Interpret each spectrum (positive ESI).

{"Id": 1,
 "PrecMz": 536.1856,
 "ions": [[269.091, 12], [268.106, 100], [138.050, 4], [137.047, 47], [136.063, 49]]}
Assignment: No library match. Ranked ion formulas (unconfirmed): C17H35N3O14P+, score 0.19. Eluted at 37 s.

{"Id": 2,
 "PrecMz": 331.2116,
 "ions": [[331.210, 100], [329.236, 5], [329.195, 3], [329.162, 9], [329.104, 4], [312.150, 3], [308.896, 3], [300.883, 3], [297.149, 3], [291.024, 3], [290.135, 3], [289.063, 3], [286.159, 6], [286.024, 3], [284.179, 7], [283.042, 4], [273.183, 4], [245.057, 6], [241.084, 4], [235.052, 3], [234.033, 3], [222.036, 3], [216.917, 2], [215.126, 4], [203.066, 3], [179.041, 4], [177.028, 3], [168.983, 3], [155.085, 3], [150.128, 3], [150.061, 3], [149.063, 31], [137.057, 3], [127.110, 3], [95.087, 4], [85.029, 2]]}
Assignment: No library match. No confident formula. By mass alone: 150.128 C10H16N+, 85.029 C4H5O2+. Eluted at 134 s.

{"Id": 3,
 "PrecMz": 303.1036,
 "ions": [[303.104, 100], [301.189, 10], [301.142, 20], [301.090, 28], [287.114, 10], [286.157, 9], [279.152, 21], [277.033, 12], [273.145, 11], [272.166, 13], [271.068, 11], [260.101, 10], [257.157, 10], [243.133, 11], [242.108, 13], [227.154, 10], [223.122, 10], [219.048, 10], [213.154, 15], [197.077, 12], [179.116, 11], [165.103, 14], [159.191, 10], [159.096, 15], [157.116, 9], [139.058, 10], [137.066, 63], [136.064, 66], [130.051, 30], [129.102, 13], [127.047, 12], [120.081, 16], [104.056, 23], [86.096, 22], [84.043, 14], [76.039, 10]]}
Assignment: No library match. No confident formula. By mass alone: 86.096 C5H12N+, 76.039 C2H6NO2+. Eluted at 96 s.

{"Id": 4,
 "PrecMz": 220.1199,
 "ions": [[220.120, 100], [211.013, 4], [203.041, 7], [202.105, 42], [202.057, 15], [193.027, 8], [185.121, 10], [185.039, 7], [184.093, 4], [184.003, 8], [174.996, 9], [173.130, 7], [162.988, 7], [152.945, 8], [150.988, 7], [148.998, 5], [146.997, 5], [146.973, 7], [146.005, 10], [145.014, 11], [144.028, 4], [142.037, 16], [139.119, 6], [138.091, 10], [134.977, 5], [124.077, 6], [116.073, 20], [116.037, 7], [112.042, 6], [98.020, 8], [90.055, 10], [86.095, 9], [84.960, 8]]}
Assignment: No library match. No confident formula. By mass alone: 90.055 C3H8NO2+. Eluted at 65 s.

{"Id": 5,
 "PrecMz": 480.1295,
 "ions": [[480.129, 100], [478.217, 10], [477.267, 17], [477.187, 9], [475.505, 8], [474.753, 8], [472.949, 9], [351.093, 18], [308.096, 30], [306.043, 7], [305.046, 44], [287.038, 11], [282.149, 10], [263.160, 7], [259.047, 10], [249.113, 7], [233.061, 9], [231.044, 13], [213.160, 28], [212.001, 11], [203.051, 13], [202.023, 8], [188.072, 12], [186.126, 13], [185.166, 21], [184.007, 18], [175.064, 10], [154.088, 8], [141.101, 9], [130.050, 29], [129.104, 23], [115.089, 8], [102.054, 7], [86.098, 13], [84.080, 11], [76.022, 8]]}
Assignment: Ion C17H26N3O11S+, likely [M+H]+ of C17H25N3O11S; structure open. A better scan would help confirm this. Eluted at 95 s.
Assigned peaks: m/z 480.129 precursor; m/z 351.093 C13H19O11+; m/z 308.096 C15H18NO4S+; m/z 306.043 C14H12NO5S+; m/z 305.046 C10H13N2O7S+; m/z 287.038 C15H11O4S+; m/z 259.047 C10H11O8+; m/z 249.113 C14H17O4+; m/z 213.160 C11H21N2O2+; m/z 212.001 C8H6NO4S+; m/z 202.023 C6H6N2O6+•; m/z 188.072 C11H10NO2+; m/z 185.166 C10H21N2O+; m/z 184.007 C7H6NO3S+; m/z 175.064 C10H9NO2+•; m/z 130.050 C5H8NO3+; m/z 102.054 C4H8NO2+; m/z 76.022 C2H6NS+

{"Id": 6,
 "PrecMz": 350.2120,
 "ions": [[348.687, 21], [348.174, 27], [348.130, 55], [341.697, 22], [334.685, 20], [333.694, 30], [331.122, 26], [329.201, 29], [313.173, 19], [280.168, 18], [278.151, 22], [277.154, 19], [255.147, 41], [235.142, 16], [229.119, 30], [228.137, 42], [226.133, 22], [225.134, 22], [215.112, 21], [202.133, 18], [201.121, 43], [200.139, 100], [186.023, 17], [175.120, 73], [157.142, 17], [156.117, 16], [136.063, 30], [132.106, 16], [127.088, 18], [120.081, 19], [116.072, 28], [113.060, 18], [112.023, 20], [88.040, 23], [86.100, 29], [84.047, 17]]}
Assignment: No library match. No confident formula. By mass alone: 120.081 C8H10N+, 116.072 C5H10NO2+, 88.040 C3H6NO2+. Eluted at 98 s.

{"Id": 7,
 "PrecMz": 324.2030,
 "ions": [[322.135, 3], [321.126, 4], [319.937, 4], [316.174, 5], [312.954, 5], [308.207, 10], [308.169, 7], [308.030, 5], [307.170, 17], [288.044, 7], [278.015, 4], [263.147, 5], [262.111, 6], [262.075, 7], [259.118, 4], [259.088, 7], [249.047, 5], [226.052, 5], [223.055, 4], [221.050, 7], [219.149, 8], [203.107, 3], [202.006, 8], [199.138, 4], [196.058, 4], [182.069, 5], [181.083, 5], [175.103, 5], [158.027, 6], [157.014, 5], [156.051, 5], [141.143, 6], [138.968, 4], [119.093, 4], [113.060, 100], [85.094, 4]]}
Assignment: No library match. Ranked ion formulas (unconfirmed): C14H30NO7+, score 0.08. By mass alone: 113.060 C6H9O2+. Eluted at 131 s.

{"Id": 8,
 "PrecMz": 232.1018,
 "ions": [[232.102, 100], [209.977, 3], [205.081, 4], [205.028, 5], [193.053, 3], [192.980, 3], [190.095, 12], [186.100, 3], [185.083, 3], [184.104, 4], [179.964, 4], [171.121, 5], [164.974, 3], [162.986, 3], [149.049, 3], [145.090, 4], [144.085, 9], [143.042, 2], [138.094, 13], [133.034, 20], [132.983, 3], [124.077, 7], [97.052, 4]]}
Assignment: Tentative composition C10H18NO3S+. A better scan would help confirm this. Eluted at 134 s.

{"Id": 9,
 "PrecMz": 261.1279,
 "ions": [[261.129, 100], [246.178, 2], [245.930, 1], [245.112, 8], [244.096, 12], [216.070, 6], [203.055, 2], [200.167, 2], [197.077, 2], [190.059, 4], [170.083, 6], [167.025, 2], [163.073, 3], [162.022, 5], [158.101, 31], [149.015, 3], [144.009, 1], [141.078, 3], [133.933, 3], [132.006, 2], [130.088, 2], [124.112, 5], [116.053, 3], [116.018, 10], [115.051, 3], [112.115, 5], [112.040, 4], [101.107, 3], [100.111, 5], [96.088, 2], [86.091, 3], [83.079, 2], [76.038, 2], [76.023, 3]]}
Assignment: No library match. No confident formula. Mass differences fit C2H7N to 216.070. By mass alone: 124.112 C8H14N+, 101.107 C5H13N2+. Eluted at 131 s.

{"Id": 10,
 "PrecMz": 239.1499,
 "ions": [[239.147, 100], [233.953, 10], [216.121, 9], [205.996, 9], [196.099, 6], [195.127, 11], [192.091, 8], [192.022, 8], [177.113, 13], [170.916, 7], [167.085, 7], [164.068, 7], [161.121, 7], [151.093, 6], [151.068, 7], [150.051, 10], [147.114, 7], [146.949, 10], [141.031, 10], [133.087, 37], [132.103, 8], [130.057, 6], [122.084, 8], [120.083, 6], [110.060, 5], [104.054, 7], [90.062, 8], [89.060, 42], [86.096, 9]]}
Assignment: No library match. No confident formula. By mass alone: 133.087 C6H13O3+, 89.060 C4H9O2+, 86.096 C5H12N+. Eluted at 97 s.

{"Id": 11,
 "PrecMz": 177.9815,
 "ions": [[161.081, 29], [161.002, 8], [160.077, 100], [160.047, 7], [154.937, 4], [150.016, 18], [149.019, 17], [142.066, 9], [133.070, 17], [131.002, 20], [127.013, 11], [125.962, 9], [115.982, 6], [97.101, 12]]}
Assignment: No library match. No confident formula. Eluted at 52 s.

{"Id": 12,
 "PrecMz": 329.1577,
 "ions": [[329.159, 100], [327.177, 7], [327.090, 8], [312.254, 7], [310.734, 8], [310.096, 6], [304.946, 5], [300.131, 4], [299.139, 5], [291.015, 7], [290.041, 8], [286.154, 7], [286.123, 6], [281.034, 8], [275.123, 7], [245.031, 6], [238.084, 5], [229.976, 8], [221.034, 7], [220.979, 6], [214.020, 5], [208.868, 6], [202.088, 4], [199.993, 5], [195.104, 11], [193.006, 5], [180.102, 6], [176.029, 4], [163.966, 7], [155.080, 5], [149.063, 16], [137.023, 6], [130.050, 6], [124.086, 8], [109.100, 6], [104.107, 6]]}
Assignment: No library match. No confident formula. By mass alone: 130.050 C5H8NO3+, 104.107 C5H14NO+. Eluted at 132 s.

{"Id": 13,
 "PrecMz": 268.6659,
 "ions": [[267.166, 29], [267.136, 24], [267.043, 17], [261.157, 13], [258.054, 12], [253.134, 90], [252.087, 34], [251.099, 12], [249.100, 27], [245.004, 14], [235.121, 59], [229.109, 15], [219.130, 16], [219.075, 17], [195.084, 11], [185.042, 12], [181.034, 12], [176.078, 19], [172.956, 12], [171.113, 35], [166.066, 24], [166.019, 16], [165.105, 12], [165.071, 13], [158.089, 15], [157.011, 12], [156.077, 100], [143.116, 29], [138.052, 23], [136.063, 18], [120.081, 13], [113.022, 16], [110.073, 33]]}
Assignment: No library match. No confident formula. Eluted at 100 s.

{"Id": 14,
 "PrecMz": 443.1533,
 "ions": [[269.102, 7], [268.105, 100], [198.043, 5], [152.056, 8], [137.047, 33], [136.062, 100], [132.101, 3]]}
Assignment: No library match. No confident formula. Eluted at 24 s.

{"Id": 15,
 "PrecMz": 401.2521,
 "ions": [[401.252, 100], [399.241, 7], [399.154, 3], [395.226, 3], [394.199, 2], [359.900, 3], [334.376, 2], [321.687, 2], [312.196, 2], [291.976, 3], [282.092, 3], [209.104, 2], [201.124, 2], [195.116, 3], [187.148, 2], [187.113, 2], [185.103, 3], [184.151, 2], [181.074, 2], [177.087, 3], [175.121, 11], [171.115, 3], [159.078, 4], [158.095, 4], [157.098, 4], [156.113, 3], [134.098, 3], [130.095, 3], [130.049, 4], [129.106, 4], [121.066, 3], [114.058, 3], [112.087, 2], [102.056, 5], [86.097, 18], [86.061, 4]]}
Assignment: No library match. No confident formula. By mass alone: 157.098 C7H13N2O2+, 156.113 C7H14N3O+, 112.087 C5H10N3+, 102.056 C4H8NO2+, 86.097 C5H12N+. Eluted at 99 s.

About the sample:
Sample origin: Mus musculus
Instrument: Bruker impact HD (Q-TOF)
Preparation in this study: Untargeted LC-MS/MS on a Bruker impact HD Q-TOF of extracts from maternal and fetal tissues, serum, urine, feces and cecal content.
Material: maternal brain
Time: embryonic day 17.5
Title: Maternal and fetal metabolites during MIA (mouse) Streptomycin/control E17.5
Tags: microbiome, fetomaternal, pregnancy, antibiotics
